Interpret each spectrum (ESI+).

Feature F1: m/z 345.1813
95.082; 49
144.964; 36
159.115; 65 [C12H15+]
163.075; 388 [C10H11O2+]
163.107; 40 [C6H15N2O3+]
164.078; 144
165.967; 36
193.193; 55
225.151; 49
228.906; 51
240.250; 46
269.225; 34
279.075; 42
289.145; 47 [C17H21O4+ (loss of C2H4N2)]
291.726; 44
295.154; 49
303.177; 53
307.145; 34
316.096; 44
326.270; 49
327.688; 82
345.178; 999 [precursor]
Likely formula C19H24N2O4 ([M+H]+, ion C19H25N2O4+). This scan alone may not settle the call. Eluted at 4.4 min.

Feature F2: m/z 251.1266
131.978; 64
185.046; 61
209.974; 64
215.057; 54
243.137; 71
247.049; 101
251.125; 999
Ion formula probably C12H20NaO4+. This scan alone may not settle the call. Eluted at 4.3 min.

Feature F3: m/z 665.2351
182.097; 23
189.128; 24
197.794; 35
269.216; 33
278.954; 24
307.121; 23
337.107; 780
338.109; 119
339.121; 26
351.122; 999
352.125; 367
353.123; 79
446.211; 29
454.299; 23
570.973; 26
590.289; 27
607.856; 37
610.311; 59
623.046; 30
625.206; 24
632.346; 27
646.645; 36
Tentative formulas, best first: C39H37O10+ 0.30. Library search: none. Eluted at 4.3 min.

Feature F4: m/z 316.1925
83.084; 53 [C6H11+]
86.093; 36
97.099; 37
111.113; 46
123.114; 37
125.093; 27
135.042; 55 [C8H7O2+]
139.144; 43
141.131; 73
149.059; 999 [C9H9O2+]
150.062; 166
155.142; 74 [C10H19O+]
161.133; 28
163.146; 34
167.148; 36
223.063; 36
245.229; 65
263.234; 117
279.227; 63
281.249; 120
299.260; 179
316.192; 109 [precursor]
Ion formula probably C19H26NO3+. This scan alone may not settle the call. Eluted at 4.2 min.
Ranked candidates for C19H22O3 [M+NH4]+: 2-(4-tert-butylphenoxy)ethyl benzoate, CC(C)(C)c1ccc(OCCOC(=O)c2ccccc2)cc1, p=26%; none of these, p=74%

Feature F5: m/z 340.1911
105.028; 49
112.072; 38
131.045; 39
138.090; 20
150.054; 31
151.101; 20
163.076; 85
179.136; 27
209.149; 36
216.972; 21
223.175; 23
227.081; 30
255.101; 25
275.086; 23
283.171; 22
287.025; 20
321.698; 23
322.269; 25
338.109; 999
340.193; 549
Ion formula probably C21H26NO3+. This scan alone may not settle the call. Much of the strong signal is not assigned to this ion. Eluted at 4.4 min.

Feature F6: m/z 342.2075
80.947; 55
91.052; 64 [C7H7+]
95.083; 67
105.032; 204 [C7H5O+]
135.043; 47 [C8H7O2+]
137.128; 47
149.059; 44 [C9H9O2+]
155.121; 62
159.118; 51
161.054; 71
163.076; 999 [C10H11O2+]
164.077; 71
177.088; 73
187.077; 55
209.094; 42 [C15H13O+]
229.147; 120
267.117; 60
281.140; 44
312.044; 64
313.198; 67
340.358; 49
342.208; 280 [precursor]
Ion formula probably C21H28NO3+. This scan alone may not settle the call. Eluted at 4.5 min.

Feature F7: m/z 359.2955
81.066; 78
95.082; 67
109.100; 57 [C8H13+]
121.099; 59 [C9H13+]
135.116; 112 [C10H15+]
149.133; 156 [C11H17+]
163.148; 106 [C12H19+]
175.150; 53
177.165; 100 [C13H21+]
181.124; 50
191.182; 56
195.137; 144 [C12H19O2+]
203.179; 62 [C15H23+]
205.196; 52 [C15H25+]
209.154; 77 [C13H21O2+]
235.173; 61
245.230; 56
249.183; 113 [C16H25O2+]
263.200; 108 [C17H27O2+ (loss of C7H12)]
323.273; 78 [C24H35+ (loss of 2 H2O)]
341.284; 135 [C24H37O+ (loss of H2O)]
359.296; 999 [precursor]
[M+H-H2O]+ of C24H40O3; a weak lead is Lithocholic acid, CC(CCC(=O)O)C1CCC2C3CCC4CC(O)CCC4(C)C3CCC12C or something close to it. Eluted at 4.7 min.

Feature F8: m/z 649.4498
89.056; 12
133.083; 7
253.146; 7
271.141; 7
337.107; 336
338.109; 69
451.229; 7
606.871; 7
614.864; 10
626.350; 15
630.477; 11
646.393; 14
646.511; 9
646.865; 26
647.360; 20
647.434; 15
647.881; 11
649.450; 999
Ion formula probably C32H66NaO11+. Another ion of the same compound would help confirm this. Eluted at 4.7 min.

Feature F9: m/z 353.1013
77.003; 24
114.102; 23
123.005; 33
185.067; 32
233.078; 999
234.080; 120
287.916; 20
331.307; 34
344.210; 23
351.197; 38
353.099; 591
Likely formula C18H18O6 ([M+Na]+, ion C18H18NaO6+). This scan alone may not settle the call. Eluted at 4.3 min.
Ranked candidates for C18H18O6 [M+Na]+: O=C(OCCOCCOC(=O)c1ccccc1O)c1ccccc1 (in silico), p=18%; none of these, p=82%

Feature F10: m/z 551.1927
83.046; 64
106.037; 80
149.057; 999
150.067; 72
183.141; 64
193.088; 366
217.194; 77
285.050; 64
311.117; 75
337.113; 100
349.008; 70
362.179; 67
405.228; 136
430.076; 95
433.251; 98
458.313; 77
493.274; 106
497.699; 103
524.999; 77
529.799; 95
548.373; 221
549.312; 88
Ion formula probably C30H31O10+. This scan alone may not settle the call. Much of the strong signal is not assigned to this ion. Eluted at 4.5 min.

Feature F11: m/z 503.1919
99.044; 76 [C5H7O2+]
105.032; 133 [C7H5O+]
149.057; 999 [C9H9O2+]
150.024; 76
150.051; 91
160.979; 85
161.031; 109
163.075; 73 [C10H11O2+]
193.082; 254
221.160; 73
239.964; 85
293.105; 142
296.271; 103
337.124; 185
338.193; 79
339.213; 76
407.189; 79
451.318; 106
455.153; 88
459.208; 88
479.198; 94
501.340; 136
Likely formula C26H30O10 ([M+H]+, ion C26H31O10+). This scan alone may not settle the call. Eluted at 4.2 min.
Ranked candidates for C26H30O10 [M+H]+: O=C(CCC(=O)OCCOCCOC(=O)c1ccccc1)OCCOCCOC(=O)c1ccccc1 (in silico), p=18%; none of these, p=82%

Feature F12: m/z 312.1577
99.983; 23
105.031; 57
112.073; 189
127.113; 30
138.086; 20
142.084; 28
149.059; 999 [C9H9O2+]
164.109; 21
169.065; 143 [C12H9O+]
183.109; 29
197.062; 80
223.063; 32
227.069; 273 [C14H11O3+ (loss of C5H11N)]
228.071; 107
236.896; 22
268.281; 21
293.211; 26
312.158; 227 [precursor]
Ion formula C19H22NO3+; adduct and structure open. This scan alone may not settle the call. Eluted at 4.2 min.

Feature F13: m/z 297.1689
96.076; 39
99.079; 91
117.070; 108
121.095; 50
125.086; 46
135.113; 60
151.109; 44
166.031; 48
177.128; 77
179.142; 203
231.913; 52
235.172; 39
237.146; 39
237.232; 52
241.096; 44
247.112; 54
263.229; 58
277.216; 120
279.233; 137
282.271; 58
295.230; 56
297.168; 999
Losses from the precursor: C2H4O2 to 237.146, C6H10O4 to 151.109. Fragments with one fitting formula: 121.095 C4H13N2O2+. Formula: undetermined. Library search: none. Eluted at 4.5 min.

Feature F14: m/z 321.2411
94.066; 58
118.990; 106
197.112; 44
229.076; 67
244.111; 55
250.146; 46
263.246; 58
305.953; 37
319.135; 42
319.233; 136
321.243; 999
Ion formula probably C20H33O3+. This scan alone may not settle the call. Eluted at 4.5 min.

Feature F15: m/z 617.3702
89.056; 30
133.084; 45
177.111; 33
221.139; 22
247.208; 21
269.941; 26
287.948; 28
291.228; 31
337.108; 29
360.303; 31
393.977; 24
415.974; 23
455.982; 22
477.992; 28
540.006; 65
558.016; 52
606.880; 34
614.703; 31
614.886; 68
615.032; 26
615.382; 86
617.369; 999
Ion formula probably C28H57O14+. This scan alone may not settle the call. Eluted at 4.7 min.

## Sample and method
Species: Homo sapiens
Mass spectrometer: maXis
Study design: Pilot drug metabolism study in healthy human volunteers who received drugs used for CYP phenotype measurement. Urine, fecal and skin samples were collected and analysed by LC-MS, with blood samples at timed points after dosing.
Material: feces
Clinical group: healthy
Project: DrugMetabolism
